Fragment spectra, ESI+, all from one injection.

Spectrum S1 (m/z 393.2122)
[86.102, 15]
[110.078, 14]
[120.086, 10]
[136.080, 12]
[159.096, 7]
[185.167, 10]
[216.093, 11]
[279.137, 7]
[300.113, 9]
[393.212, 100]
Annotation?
Not annotated. Observed at 3.2 min.

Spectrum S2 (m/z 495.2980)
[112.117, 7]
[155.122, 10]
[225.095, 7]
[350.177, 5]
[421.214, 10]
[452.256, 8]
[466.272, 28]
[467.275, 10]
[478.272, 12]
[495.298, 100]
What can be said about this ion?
Precursor loses NH3 to 478.272. Ion C28H39N4O4+, likely [M+H]+ of C28H38N4O4; structure open. Likely class: Macrolactams. Observed at 3.2 min.
Ranked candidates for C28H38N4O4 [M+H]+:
0.17 O=C1CC2NCCCNCCCCN(CCCN1)C(=O)CCc1ccc(O)c(c1)Oc1ccc2cc1 (in silico)
0.83 not listed

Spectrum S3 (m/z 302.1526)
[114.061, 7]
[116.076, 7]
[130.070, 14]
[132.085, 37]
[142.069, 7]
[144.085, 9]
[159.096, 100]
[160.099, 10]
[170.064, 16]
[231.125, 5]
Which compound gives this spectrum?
Best ion formula, uncertain: C16H20N3O3+. A better scan would help confirm this. Much of the strong signal is not assigned to this ion. Observed at 3.2 min.

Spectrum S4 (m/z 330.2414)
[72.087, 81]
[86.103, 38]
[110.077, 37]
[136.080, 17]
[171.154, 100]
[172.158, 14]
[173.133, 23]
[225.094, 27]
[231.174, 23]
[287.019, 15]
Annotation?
Best ion formula, uncertain: C16H32N3O4+. Much of the strong signal is not assigned to this ion. Observed at 3.3 min.

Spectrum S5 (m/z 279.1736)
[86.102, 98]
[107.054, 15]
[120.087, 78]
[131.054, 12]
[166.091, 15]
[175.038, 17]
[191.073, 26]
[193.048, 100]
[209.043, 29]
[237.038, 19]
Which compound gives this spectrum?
Best ion formula, uncertain: C15H23N2O3+. A better scan would help confirm this. Much of the strong signal is not assigned to this ion. Observed at 3.3 min.

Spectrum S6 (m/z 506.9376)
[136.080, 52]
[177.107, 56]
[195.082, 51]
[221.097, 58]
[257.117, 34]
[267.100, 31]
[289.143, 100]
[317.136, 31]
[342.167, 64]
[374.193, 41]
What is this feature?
Unassigned. Observed at 3.3 min.

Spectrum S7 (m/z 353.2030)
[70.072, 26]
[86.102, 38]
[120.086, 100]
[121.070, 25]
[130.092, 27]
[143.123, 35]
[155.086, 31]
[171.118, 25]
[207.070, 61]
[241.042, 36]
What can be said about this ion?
Fragments with one fitting formula: 171.118 C13H15+, 155.086 C12H11+. Observed at 3.3 min.

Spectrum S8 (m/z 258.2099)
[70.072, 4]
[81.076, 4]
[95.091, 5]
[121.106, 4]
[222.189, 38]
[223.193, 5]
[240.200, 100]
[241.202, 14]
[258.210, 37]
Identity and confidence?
Precursor loses H2O to 240.200, 2 H2O to 222.189. Observed at 3.3 min.

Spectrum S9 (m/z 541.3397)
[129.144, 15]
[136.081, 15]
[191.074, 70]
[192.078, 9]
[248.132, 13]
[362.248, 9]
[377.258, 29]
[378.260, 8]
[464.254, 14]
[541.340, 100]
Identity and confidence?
Ion C30H45N4O5+, likely [M+H]+ of C30H44N4O5; structure open. Observed at 3.3 min.

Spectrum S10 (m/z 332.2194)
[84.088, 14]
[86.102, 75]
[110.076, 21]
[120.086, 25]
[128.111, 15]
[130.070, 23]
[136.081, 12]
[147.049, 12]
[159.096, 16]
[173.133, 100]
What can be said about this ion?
Best ion formula, uncertain: C15H30N3O5+. Much of the strong signal is not assigned to this ion. Observed at 3.3 min.

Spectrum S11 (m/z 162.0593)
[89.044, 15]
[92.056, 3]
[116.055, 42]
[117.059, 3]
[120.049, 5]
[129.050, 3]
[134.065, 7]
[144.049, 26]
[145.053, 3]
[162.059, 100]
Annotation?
Precursor loses H2O to 144.049, CO to 134.065, C2H2O to 120.049, CH2O2 to 116.055. Ion formula C6H12NO2S+; adduct and structure open. A better scan would help confirm this. Observed at 3.4 min.

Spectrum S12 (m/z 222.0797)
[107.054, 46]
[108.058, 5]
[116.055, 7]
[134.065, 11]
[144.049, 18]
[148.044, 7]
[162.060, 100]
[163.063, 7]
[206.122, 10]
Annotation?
Precursor loses C2H4O2 to 162.060. Fragments: 162.060 C6H12NO2S+, 144.049 C6H10NOS+. Ion C8H16NO4S+, likely [M+H]+ of C8H15NO4S; structure open. Observed at 3.4 min.

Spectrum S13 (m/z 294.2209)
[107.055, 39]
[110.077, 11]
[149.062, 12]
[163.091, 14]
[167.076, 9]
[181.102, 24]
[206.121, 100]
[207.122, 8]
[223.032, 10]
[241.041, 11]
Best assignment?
Best ion formula, uncertain: C16H28N3O2+. Much of the strong signal is not assigned to this ion. Observed at 3.4 min.

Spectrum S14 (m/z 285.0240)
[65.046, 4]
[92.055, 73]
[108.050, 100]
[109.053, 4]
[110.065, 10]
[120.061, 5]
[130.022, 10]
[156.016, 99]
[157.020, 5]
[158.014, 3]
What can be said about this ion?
Best ion formula, uncertain: C10H10ClN4O2S+. A better scan would help confirm this. Much of the strong signal is not assigned to this ion. Observed at 3.4 min.

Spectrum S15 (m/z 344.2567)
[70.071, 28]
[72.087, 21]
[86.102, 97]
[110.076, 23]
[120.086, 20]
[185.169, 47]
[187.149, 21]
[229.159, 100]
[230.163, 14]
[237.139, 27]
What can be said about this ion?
Best ion formula, uncertain: C17H34N3O4+. Much of the strong signal is not assigned to this ion. Observed at 3.5 min.

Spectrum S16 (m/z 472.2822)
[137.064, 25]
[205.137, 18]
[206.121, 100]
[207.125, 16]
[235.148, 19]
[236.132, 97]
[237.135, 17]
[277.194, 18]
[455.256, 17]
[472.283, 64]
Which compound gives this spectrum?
Precursor loses NH3 to 455.256. Assigned ions: 455.256 C26H35N2O5+, 277.194 C16H25N2O2+. Best ion formula, uncertain: C26H38N3O5+. Observed at 3.5 min.

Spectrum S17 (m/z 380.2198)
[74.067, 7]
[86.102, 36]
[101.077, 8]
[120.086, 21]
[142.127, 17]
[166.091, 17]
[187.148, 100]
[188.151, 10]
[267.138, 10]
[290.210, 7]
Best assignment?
[M+H]+ of C19H29N3O5; a weak lead is Thr-Ile-Phe, CCC(C)C(NC(=O)C(N)C(C)O)C(=O)NC(Cc1ccccc1)C(=O)O or something close to it. Observed at 3.5 min.

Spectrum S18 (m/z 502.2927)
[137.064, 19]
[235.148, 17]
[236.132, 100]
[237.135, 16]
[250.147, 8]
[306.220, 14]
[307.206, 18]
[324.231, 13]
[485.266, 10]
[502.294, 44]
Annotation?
Best ion formula, uncertain: C27H40N3O6+. Observed at 3.5 min.
Ranked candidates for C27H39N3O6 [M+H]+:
0.09 COc1cc(CCC(=O)NCCCN(CCCCN)C(=O)CCc2ccc(O)c(OC)c2)ccc1O (in silico)
0.04 COc1cc(CCC(=O)NCCCCNCCCNC(=O)CCc2ccc(O)c(OC)c2)ccc1O (in silico)
0.87 not listed

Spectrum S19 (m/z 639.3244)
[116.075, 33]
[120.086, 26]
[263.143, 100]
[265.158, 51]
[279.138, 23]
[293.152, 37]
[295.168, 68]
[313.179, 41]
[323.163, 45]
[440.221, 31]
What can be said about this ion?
Best ion formula, uncertain: C30H47N4O11+. Observed at 3.5 min.
Ranked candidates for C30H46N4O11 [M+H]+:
0.14 CC(C)CC(NC(=O)C(NCC(=O)C(O)C(O)C(O)CO)C(C)O)C(=O)NC(Cc1ccccc1)C(=O)N1CCCC1C(=O)O (in silico)
0.86 not listed

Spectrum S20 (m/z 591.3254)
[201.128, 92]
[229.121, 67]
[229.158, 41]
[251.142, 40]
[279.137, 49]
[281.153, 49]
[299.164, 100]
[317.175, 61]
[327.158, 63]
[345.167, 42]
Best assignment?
Ion C26H47N4O11+, likely [M+H]+ of C26H46N4O11; structure open. Observed at 3.5 min.

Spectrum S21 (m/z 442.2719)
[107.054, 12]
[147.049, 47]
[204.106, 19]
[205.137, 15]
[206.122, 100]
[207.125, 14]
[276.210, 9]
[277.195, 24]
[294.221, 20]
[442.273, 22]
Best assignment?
Ion formula C25H36N3O4+; adduct and structure open. A better scan would help confirm this. Much of the strong signal is not assigned to this ion. Observed at 3.6 min.

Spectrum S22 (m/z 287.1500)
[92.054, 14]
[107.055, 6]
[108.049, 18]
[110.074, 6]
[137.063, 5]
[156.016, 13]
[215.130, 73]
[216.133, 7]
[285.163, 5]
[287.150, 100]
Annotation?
Ion C12H24NaO6+, likely [M+Na]+ of C12H24O6; structure open. Likely class: Carboxylic acids and derivatives. A better scan would help confirm this. Observed at 3.6 min.
Ranked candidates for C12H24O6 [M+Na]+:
0.39 3-[2-[2-(2-propoxyethoxy)ethoxy]ethoxy]propanoic acid, CCCOCCOCCOCCOCCC(=O)O
0.61 not listed

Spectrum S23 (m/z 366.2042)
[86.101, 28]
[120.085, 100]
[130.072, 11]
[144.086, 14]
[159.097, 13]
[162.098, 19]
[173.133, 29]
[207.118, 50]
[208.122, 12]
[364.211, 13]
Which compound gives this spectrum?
Fragment formulas: 207.118 C16H15+, 173.133 C13H17+. Best ion formula, uncertain: C18H28N3O5+. Much of the strong signal is not assigned to this ion. Observed at 3.6 min.

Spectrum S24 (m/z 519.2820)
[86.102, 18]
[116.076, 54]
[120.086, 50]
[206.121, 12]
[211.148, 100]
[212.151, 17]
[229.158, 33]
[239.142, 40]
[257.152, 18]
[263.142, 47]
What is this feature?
Ion C26H39N4O7+, likely [M+H]+ of C26H38N4O7; structure open. Observed at 3.6 min.

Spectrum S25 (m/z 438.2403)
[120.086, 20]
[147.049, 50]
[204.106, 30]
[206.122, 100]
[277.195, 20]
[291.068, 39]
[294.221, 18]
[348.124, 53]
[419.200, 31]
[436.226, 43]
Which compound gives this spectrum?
Best ion formula, uncertain: C25H32N3O4+. Much of the strong signal is not assigned to this ion. Observed at 3.6 min.

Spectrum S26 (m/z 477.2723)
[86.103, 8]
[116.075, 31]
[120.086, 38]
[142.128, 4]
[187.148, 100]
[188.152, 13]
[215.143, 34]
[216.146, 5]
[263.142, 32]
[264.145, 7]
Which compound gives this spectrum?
Best ion formula, uncertain: C24H37N4O6+. A better scan would help confirm this. Observed at 3.7 min.

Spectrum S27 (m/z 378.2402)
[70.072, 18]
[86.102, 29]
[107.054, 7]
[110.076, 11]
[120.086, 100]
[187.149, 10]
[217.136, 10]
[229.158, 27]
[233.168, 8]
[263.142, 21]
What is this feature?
Best ion formula, uncertain: C20H32N3O4+. Much of the strong signal is not assigned to this ion. Observed at 3.7 min.

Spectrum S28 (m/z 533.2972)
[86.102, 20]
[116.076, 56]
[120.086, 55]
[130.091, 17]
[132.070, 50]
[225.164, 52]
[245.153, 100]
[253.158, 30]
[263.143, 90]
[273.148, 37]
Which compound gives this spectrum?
Best ion formula, uncertain: C27H41N4O7+. A better scan would help confirm this. Observed at 3.7 min.

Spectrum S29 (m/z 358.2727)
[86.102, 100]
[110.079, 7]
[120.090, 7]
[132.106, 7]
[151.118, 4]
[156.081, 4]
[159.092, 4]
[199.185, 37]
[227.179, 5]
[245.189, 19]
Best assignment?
Best ion formula, uncertain: C18H36N3O4+. Much of the strong signal is not assigned to this ion. Observed at 3.7 min.

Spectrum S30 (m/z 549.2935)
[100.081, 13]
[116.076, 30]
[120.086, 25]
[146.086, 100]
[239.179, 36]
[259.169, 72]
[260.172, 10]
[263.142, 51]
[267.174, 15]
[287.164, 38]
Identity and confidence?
Best ion formula, uncertain: C27H41N4O8+. Observed at 3.8 min.

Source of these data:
Organism or sample type: Mus musculus
Mass spectrometer: impact
Method: LC-MS C18 positive ESI, maXis Impact
Time: day 10 post-infection
Latitude and longitude as deposited: 32.84 N, 117.26 W
Extract: 50% methanol
Health: healthy
Material: feces
Infection phase: post
Treatment: uninfected control
